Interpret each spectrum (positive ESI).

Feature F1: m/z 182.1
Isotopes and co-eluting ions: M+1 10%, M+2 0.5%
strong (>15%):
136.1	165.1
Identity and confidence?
Composition C9H12NO3+; not identified further. This scan alone may not settle the call. Observed at 721 s. CE 35.

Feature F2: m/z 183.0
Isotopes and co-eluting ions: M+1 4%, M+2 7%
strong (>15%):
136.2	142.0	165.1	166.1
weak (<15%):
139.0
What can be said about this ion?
Reads as inorganic or metal-containing ion. This scan alone may not settle the call. Observed at 722 s. CE 35.

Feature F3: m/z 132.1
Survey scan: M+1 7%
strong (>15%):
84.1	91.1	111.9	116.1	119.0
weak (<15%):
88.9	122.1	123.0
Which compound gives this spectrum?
Composition C6H14NO2+; not identified further. Observed at 727 s. CE 35.

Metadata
Listed for the study as a whole: Physcomitrium patens, blank sample
MS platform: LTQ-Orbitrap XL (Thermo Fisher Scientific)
Sample metadata: tissue: gametophore; strain: Gransden; treatment: control; organism: Physcomitrium patens
Title: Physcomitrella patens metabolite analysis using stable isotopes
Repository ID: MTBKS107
